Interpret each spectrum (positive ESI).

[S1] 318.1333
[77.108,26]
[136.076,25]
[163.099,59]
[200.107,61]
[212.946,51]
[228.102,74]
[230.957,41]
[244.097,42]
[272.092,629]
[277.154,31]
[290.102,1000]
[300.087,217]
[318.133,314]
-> Likely formula C17H19NO5 ([M+H]+, ion C17H20NO5+). Estimated probability 0.85. Retention time: 4.6 min.
Annotated peaks: 200.107: C13H14NO+; 228.102: C14H14NO2+; 244.097: C14H14NO3+; 272.092: C15H14NO4+; 290.102: C15H16NO5+; 318.133: precursor

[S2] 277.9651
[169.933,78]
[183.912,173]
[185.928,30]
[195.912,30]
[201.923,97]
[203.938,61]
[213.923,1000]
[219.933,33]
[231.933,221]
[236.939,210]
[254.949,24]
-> Reads as inorganic or metal-containing ion. Estimated probability 0.80. Retention time: 4.6 min.

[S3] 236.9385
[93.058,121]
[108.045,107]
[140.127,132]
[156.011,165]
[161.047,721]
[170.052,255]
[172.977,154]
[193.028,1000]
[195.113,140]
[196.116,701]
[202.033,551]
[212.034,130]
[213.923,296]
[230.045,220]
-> Reads as inorganic or metal-containing ion. A better scan would help confirm this. Estimated probability 0.78. Retention time: 4.7 min.

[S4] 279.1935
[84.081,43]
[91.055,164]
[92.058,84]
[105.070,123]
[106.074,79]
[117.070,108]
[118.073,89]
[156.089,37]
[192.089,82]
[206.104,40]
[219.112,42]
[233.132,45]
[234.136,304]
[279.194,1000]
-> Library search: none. No formula scored well. Losses from the precursor: C2H7N to 234.136. By mass alone: 84.081 C5H10N+. Retention time: 4.8 min.

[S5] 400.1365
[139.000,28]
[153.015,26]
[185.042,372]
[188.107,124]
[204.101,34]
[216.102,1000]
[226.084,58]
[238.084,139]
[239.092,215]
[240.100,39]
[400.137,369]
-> Likely formula C19H23NO7 ([M+Na]+, ion C19H23NNaO7+). Estimated probability 0.85. Retention time: 4.9 min.
Annotated peaks: 185.042: C6H10NaO5+; 188.107: C12H14NO+; 216.102: C13H14NO2+; 226.084: C12H13NNaO2+; 238.084: C13H13NNaO2+; 239.092: C12H15O5+; 400.137: precursor

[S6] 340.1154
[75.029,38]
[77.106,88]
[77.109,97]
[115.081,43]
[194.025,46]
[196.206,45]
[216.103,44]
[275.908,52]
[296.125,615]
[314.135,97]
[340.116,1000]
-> Likely formula C17H19NO5 ([M+Na]+, ion C17H19NNaO5+). This ion alone may not settle the call. Estimated probability 0.82. Retention time: 4.9 min.
Annotated peaks: 216.103: C13H14NO2+; 296.125: C16H19NNaO3+; 340.116: precursor

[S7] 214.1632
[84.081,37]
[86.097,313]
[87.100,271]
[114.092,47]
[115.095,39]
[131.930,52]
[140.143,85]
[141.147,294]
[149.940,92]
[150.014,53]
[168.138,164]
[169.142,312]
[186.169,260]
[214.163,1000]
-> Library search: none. No formula scored well. Losses from the precursor: CO to 186.169, CH3NO to 169.142. By mass alone: 140.143 C9H18N+, 86.097 C5H12N+, 84.081 C5H10N+. Commonly read as 86.097 (leucine or isoleucine immonium), though other structures fit. Retention time: 4.9 min.

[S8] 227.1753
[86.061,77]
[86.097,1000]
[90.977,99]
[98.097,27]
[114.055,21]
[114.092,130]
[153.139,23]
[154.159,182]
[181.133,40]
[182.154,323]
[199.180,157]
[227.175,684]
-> Likely formula C12H22N2O2 ([M+H]+, ion C12H23N2O2+). Class: Carboxylic acids and derivatives. Estimated probability 0.77. Retention time: 5.0 min.
Possible structures for C12H22N2O2 [M+H]+ (probability): Cyclo(L-leucyl-leucyl), CC(C)CC1NC(=O)C(CC(C)C)NC1=O (0.42); Cyclo-(Leu-Ile), CCC(C)C1N=C(O)C(CC(C)C)N=C1O (0.10); cyclo(L-isoleucyl-isoleucyl), CCC(C)C1NC(=O)C(C(C)CC)NC1=O (0.06); something else (0.42)
Annotated peaks: 86.061: C4H8NO+; 86.097: C5H12N+; 114.092: C6H12NO+; 154.159: C10H20N+; 182.154: C11H20NO+; 199.180: C11H23N2O+; 227.175: precursor

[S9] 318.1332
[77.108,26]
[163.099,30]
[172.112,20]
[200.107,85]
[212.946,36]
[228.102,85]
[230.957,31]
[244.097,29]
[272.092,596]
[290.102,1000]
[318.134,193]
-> Likely formula C17H19NO5 ([M+H]+, ion C17H20NO5+). Estimated probability 0.86. Retention time: 5.0 min.
Annotated peaks: 228.102: C14H14NO2+; 272.092: C15H14NO4+; 290.102: C15H16NO5+; 318.134: precursor

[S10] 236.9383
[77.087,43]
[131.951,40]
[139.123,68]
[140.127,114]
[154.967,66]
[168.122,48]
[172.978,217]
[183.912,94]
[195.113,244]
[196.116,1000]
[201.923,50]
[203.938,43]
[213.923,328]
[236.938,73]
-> Reads as inorganic or metal-containing ion. Estimated probability 0.80. Retention time: 5.2 min.

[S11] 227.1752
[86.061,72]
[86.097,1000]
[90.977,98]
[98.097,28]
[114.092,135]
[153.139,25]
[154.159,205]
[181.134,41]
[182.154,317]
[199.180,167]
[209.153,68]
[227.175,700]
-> Likely formula C12H22N2O2 ([M+H]+, ion C12H23N2O2+). Class: Carboxylic acids and derivatives. Estimated probability 0.77. Retention time: 5.3 min.
Possible structures for C12H22N2O2 [M+H]+ (probability): Cyclo(L-leucyl-leucyl), CC(C)CC1NC(=O)C(CC(C)C)NC1=O (0.42); Cyclo-(Leu-Ile), CCC(C)C1N=C(O)C(CC(C)C)N=C1O (0.10); cyclo(L-isoleucyl-isoleucyl), CCC(C)C1NC(=O)C(C(C)CC)NC1=O (0.06); something else (0.42)
Annotated peaks: 86.061: C4H8NO+; 86.097: C5H12N+; 114.092: C6H12NO+; 154.159: C10H20N+; 181.134: C10H17N2O+; 182.154: C11H20NO+; 199.180: C11H23N2O+; 227.175: precursor

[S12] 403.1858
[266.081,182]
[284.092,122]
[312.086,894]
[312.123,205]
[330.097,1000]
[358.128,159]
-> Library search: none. No formula scored well. Losses from the precursor: C2H7N to 358.128, C3H9NO2 to 312.123. Retention time: 5.3 min.

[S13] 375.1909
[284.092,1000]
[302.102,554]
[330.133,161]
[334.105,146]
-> Ion formula probably C20H27N2O5+. Much of the strong signal is not assigned to this ion. Retention time: 5.3 min.

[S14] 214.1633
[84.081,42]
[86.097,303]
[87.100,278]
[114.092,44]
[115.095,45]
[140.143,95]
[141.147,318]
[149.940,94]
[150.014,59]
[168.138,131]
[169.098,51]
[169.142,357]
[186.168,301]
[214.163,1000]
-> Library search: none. No formula scored well. Losses from the precursor: CO to 186.168, CH3NO to 169.142. By mass alone: 140.143 C9H18N+, 86.097 C5H12N+, 84.081 C5H10N+. Commonly read as 86.097 (leucine or isoleucine immonium), though other structures fit. Retention time: 5.4 min.

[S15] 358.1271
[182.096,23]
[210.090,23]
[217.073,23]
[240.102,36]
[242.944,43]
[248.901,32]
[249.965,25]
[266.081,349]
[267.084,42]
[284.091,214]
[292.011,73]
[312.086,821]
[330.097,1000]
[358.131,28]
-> Likely formula C19H19NO6 ([M+H]+, ion C19H20NO6+). Estimated probability 0.86. Retention time: 5.4 min.
Possible structures for C19H19NO6 [M+H]+ (probability): CCOC(=O)c1cn2c(cc1=O)-c1cc3c(cc1CC2)OCC(O)CO3 (0.10); something else (0.90)
Annotated peaks: 266.081: C16H12NO3+; 284.091: C16H14NO4+; 312.086: C17H14NO5+; 330.097: C17H16NO6+; 358.131: precursor

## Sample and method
MS platform: Q Exactive
Run type: pooled QC
Study: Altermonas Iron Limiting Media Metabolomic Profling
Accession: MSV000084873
